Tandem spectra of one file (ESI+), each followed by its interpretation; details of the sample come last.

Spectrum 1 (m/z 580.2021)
97.0288 100% C5H5O2+, 98.0324 6%, 106.0292 9% C6H4NO+, 111.0452 6% C6H7O2+, 124.0394 13% C6H6NO2+, 127.0387 5% C6H7O3+, 129.0535 4%, 220.0607 56% C11H10NO4+, 221.0656 11%, 238.0709 19% C11H12NO5+, 254.0661 20% C11H12NO6+, 280.0820 5% C13H14NO6+, 442.1340 44% C19H24NO11+, 443.1391 13%
-> Ion C27H34NO13+, likely [M+H]+ of C27H33NO13; structure open. Retention time: 4.2 min.

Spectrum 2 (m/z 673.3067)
103.0388 32% C4H7O3+, 127.0398 100% C6H7O3+, 137.0976 58%, 145.0500 95% C6H9O4+, 163.0600 50% C6H11O5+, 165.0915 35% C10H13O2+, 257.1887 22%, 267.1733 17%, 275.2014 29% C18H27O2+, 285.1842 36%, 313.1798 34% C20H25O3+, 331.1889 40%, 349.2008 40% C20H29O5+, 367.2118 34% C20H31O6+
-> Ion C32H49O15+, likely [M+H]+ of C32H48O15; structure open. Retention time: 4.2 min.

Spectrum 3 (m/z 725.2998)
127.0389 1% C6H7O3+, 359.0959 10% C13H20NaO10+, 360.1002 2%, 389.1935 8% C20H30NaO6+, 390.1982 2%, 417.1534 1% C20H26NaO8+, 622.0105 1%, 725.2994 100% C33H50NaO16+ precursor
-> Ion C33H50NaO16+, likely [M+Na]+ of C33H50O16; structure open. Retention time: 4.4 min.

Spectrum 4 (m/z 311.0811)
92.0499 21% C6H6N+ (*c1ccc(N)cc1), 108.0446 40% C6H6NO+, 127.0506 4% C5H7N2O2+, 141.0534 4%, 154.0610 12% C6H8N3O2+ (*Nc1cc(OC)nc(OC)n1), 155.0684 6%, 156.0114 38% C6H6NO2S+ (*S(=O)(=O)c1ccc(N)cc1), 156.0768 100% C6H10N3O2+ (*Nc1cc(OC)nc(OC)n1), 157.0794 6%, 173.0583 10%, 218.0228 9% C6H8N3O4S+ (*S(=O)(=O)Nc1cc(OC)nc(OC)n1), 230.0801 5%, 245.1034 12% C12H13N4O2+ loss of H2O2S, 311.0801 17% C12H15N4O4S+ precursor
-> Likely Sulfadimethoxine, COc1cc(NS(=O)(=O)c2ccc(N)cc2)nc(OC)n1 (C12H14N4O4S, [M+H]+). Likely class: Benzene and substituted derivatives. Retention time: 4.5 min.
Chance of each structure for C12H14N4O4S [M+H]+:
  Sulfadimethoxine, COc1cc(NS(=O)(=O)c2ccc(N)cc2)nc(OC)n1 (79%)
  sulphamoprine, COc1cc(OC)nc(NS(=O)(=O)c2ccc(N)cc2)n1 (9%)
  Sulfadoxine, COc1ncnc(NS(=O)(=O)c2ccc(N)cc2)c1OC (5%)
  none of these (7%)

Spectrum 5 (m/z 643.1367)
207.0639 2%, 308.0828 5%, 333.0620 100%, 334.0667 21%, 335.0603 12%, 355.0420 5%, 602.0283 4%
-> Tentative composition C24H28N8NaO8S2+. Retention time: 4.5 min.

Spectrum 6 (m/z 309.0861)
156.0795 4%, 180.0802 5%, 206.0835 18% C14H10N2+•, 207.0914 8% C14H11N2+, 208.0870 4%, 234.0802 6%, 235.0856 11%, 263.0820 100% C16H11N2O2+ loss of CH2O2, 264.0849 17%, 265.0889 4%, 281.0909 10%, 291.0746 4%, 292.2266 5%, 309.0881 5% C17H13N2O4+ precursor
-> Likely Flazin, O=C(O)c1cc2c([nH]c3ccccc32)c(-c2ccc(CO)o2)n1 (C17H12N2O4, [M+H]+). Likely class: Harmala alkaloids. Retention time: 4.7 min.
Chance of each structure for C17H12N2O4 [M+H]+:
  Flazin, O=C(O)c1cc2c([nH]c3ccccc32)c(-c2ccc(CO)o2)n1 (80%)
  none of these (20%)

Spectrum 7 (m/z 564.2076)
97.0287 100% C5H5O2+, 103.0392 6% C4H7O3+, 106.0319 6%, 111.0469 5%, 124.0386 14%, 220.0616 45% C11H10NO4+, 221.0651 6%, 238.0683 19%, 254.0646 26%, 255.0716 8% C8H15O9+, 346.0973 5%, 382.1094 4%, 442.1347 33% C19H24NO11+, 443.1458 7%
-> Tentative composition C27H34NO12+. Retention time: 4.9 min.

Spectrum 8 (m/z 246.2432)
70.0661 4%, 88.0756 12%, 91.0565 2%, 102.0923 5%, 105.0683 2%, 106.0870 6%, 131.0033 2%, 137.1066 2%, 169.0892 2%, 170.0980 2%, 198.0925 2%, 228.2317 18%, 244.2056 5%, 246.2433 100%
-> The ion is C14H32NO2+. This scan alone may not settle the call. Retention time: 5.1 min.

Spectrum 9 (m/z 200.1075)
80.0490 3%, 81.0342 4% C5H5O+, 106.0648 13% C7H8N+ loss of C6H6O, 107.0728 17% C7H9N+•, 108.0450 16% C6H6NO+ loss of C7H8, 108.0662 2%, 109.0526 100% C6H7NO+•, 110.0551 9%, 165.0697 4% C13H9+ loss of H2O + NH3, 167.0702 5%, 182.0963 3%, 185.0829 9%, 198.0895 4%, 200.1080 35% C13H14NO+ precursor
-> Tentatively 3-(4-methylanilino)phenol, Cc1ccc(Nc2cccc(O)c2)cc1 or a related isomer (C13H13NO, [M+H]+). Likely class: Benzene and substituted derivatives. Retention time: 5.7 min.

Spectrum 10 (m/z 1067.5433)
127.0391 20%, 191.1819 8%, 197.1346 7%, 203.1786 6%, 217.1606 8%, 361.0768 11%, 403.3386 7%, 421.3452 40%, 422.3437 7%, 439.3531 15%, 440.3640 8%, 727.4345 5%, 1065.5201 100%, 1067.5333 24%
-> The ion is C52H84NaO21+. Another ion of the same compound would help confirm this. Retention time: 5.8 min.

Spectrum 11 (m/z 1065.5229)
361.0742 14% C12H18NaO11+, 362.0902 5%, 379.0906 5%, 727.4386 6% C40H64NaO10+, 728.4527 4% C42H64O10+•, 1065.5256 100% C52H82NaO21+ precursor
-> Tentative composition C52H82NaO21+. This scan alone may not settle the call. Retention time: 5.9 min.

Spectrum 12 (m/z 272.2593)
86.0620 10%, 100.0763 17% C5H10NO+, 106.0857 3%, 118.0867 3%, 140.9190 3%, 212.2402 3%, 254.2483 100% C16H32NO+ loss of H2O, 255.2499 7%, 256.2618 5%, 272.2565 14% C16H34NO2+ precursor
-> Ion C16H34NO2+, likely [M+H]+ of C16H33NO2; structure open. Retention time: 6.0 min.
Chance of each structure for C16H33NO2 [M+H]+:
  CCCCCCCCCCCCN1CCOC(O)C1 (in silico) (11%)
  none of these (89%)

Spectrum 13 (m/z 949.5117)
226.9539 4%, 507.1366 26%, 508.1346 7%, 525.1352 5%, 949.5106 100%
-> Tentative composition C48H78NaO17+. Retention time: 6.0 min.

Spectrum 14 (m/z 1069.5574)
127.0392 10% C6H7O3+, 129.0544 7% C6H9O3+, 145.0492 30% C6H9O4+, 203.1807 7% C15H23+, 217.1947 11% C16H25+, 365.3202 6% C27H41+, 405.3539 24% C30H45+, 406.3557 9%, 423.3627 100% C30H47O+, 424.3666 28%, 425.3708 6%, 567.4058 13%, 581.3856 6%, 599.3951 7% C36H55O7+
-> [M+H]+ of C54H84O21; probably Soyasaponin bg, CC1=C(O)C(=O)CC(OC2CC(C)(C)CC3C4=CCC5C6(C)CCC(OC7OC(C(=O)O)C(O)C(O)C7OC7OC(CO)C(O)C(O)C7OC7OC(C)C(O)C(O)C7O)C(C)(CO)C6CCC5(C)C4(C)CCC23C)O1 or a near isomer. Retention time: 6.2 min.
Chance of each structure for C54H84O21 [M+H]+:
  Soyasaponin bg, CC1=C(O)C(=O)CC(OC2CC(C)(C)CC3C4=CCC5C6(C)CCC(OC7OC(C(=O)O)C(O)C(O)C7OC7OC(CO)C(O)C(O)C7OC7OC(C)C(O)C(O)C7O)C(C)(CO)C6CCC5(C)C4(C)CCC23C)O1 (72%)
  none of these (28%)

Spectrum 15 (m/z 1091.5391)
158.9650 3%, 200.9505 2%, 445.1377 3%, 507.1351 9%, 508.1383 5% C27H24O10+•, 1091.5376 100% C54H84NaO21+ precursor
-> [M+Na]+ of C54H84O21; probably Soyasaponin bg, CC1=C(O)C(=O)CC(OC2CC(C)(C)CC3C4=CCC5C6(C)CCC(OC7OC(C(=O)O)C(O)C(O)C7OC7OC(CO)C(O)C(O)C7OC7OC(C)C(O)C(O)C7O)C(C)(CO)C6CCC5(C)C4(C)CCC23C)O1 or a near isomer. Retention time: 6.2 min.
Chance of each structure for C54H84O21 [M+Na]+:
  Soyasaponin bg, CC1=C(O)C(=O)CC(OC2CC(C)(C)CC3C4=CCC5C6(C)CCC(OC7OC(C(=O)O)C(O)C(O)C7OC7OC(CO)C(O)C(O)C7OC7OC(C)C(O)C(O)C7O)C(C)(CO)C6CCC5(C)C4(C)CCC23C)O1 (77%)
  none of these (23%)

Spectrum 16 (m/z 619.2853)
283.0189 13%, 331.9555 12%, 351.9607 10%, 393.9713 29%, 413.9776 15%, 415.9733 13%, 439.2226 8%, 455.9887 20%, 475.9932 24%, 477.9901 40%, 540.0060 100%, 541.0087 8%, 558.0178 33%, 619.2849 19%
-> The ion is C27H49NaO12P+. This scan alone may not settle the call. Some main peaks are unassigned, so the spectrum may be mixed. Retention time: 6.6 min.

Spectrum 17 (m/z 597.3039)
81.0707 3%, 95.0867 5% C7H11+, 98.9831 4%, 109.1031 4%, 155.0103 13% C3H8O5P+, 173.0204 4%, 245.2263 3%, 261.0389 3%, 263.2370 6% C18H31O+, 317.0631 3%, 335.0744 3%, 337.2740 100% C21H37O3+, 338.2780 28%, 339.2794 3%
-> A weak lead: LPI 18:2, C27H49O12P, [M+H]+. Retention time: 6.6 min.

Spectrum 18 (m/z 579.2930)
95.0857 11% C7H11+, 98.9858 7%, 109.1007 15% C8H13+, 137.1323 15% C10H17+, 149.1337 14% C11H17+, 155.0106 100% C3H8O5P+, 161.1335 7% C12H17+, 175.1485 15% C13H19+, 245.2307 10%, 263.2407 29%, 264.2397 7%, 317.0572 8% C16H14O5P+, 337.2759 34%, 338.2776 15%
-> Tentative composition C27H48O11P+. Likely class: Glycerophospholipids. Retention time: 6.7 min.

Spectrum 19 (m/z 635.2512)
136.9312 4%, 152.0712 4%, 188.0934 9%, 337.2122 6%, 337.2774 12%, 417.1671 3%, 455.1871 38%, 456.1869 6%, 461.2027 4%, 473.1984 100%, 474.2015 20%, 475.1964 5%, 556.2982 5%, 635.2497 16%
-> Precursor loses C6H10O5 to 473.1984, C6H12O6 to 455.1871. Formula: undetermined. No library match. Retention time: 6.7 min.

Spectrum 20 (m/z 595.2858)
176.9929 13% C3H7NaO5P+, 203.0529 16% C6H12NaO6+, 265.0087 29% C6H11NaO8P+, 283.0196 59% C6H13NaO9P+, 284.0215 6%, 313.2741 71% C19H37O3+, 314.2762 16%, 353.2672 4% C19H38NaO4+, 357.0518 10%, 415.2232 49% C19H37NaO6P+, 416.2292 8%, 433.2331 26% C19H39NaO7P+, 434.2400 7%, 595.2858 100% C25H49NaO12P+ precursor
-> Probably LPI 16:0, C25H49O12P, as [M+Na]+. Retention time: 6.8 min.

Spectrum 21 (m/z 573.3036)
95.0852 3%, 98.9848 3%, 155.0107 16% C3H8O5P+, 173.0214 2%, 239.2371 4%, 313.2738 100% C19H37O3+, 314.2771 20%, 315.2818 3%, 335.0752 2%
-> Probably LPI 16:0, C25H49O12P, as [M+H]+. Retention time: 6.8 min.

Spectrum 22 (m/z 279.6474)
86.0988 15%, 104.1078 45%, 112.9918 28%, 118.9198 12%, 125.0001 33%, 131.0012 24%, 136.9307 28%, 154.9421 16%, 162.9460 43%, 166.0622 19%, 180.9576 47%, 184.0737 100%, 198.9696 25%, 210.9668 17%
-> Reads as inorganic or metal-containing ion. This scan alone may not settle the call. Retention time: 6.9 min.

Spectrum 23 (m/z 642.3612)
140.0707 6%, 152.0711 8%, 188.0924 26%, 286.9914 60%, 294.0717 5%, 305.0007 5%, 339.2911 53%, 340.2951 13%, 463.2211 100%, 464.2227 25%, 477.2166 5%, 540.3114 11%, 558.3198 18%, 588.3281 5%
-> Low-mass fragments fit 152.0711 C8H10NO2+, 140.0707 C7H10NO2+. Formula: undetermined. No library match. Retention time: 7.0 min.

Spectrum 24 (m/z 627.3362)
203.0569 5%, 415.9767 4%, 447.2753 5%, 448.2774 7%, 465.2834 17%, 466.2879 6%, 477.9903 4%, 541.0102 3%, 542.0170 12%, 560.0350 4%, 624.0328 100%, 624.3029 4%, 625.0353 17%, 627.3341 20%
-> Ion C30H52NaO12+, likely [M+Na]+ of C30H52O12; structure open. Some main peaks are unassigned, so the spectrum may be mixed. Retention time: 7.0 min.

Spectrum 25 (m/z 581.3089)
79.0552 9% C6H7+, 95.0861 16% C7H11+, 98.9850 23% H4O4P+, 104.1068 8%, 155.0104 100% C3H8O5P+, 247.2436 10% C18H31+, 265.2568 9%, 317.0641 15% C9H18O10P+, 339.2888 29%, 340.2961 11%, 353.2675 41%, 354.2694 13%, 579.2806 10%, 581.3113 7% C27H50O11P+ precursor
-> A weak lead: LPI 18:1, C27H51O12P, [M+H-H2O]+. Retention time: 7.0 min.

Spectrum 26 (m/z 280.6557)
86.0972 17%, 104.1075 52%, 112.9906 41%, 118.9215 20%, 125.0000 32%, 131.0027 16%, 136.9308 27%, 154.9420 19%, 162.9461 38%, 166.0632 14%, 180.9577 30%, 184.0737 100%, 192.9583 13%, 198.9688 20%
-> Reads as inorganic or metal-containing ion. Retention time: 7.2 min.

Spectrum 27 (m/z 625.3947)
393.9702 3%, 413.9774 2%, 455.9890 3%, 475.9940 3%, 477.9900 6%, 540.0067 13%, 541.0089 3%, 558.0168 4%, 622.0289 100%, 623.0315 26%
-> Tentative composition C32H58NaO10+. Another ion of the same compound would help confirm this. Some main peaks are unassigned, so the spectrum may be mixed. Retention time: 7.3 min.

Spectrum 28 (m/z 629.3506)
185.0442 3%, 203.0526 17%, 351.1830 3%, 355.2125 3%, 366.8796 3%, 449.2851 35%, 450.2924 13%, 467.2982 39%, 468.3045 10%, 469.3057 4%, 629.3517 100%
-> Ion C30H54NaO12+, likely [M+Na]+ of C30H54O12; structure open. Retention time: 7.4 min.

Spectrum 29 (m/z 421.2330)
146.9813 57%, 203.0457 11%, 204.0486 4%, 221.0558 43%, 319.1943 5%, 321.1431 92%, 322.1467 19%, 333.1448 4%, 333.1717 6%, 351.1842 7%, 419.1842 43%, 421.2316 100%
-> The ion is C18H39NaO7P+. This scan alone may not settle the call. Retention time: 7.4 min.

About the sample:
Source given for the study: food metagenome
Instrument: maXis
Extract: ethanol
Material: food and beverage
Method: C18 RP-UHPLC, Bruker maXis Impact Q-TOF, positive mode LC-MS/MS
Title: Global Foodomics dataset 3500
Accession: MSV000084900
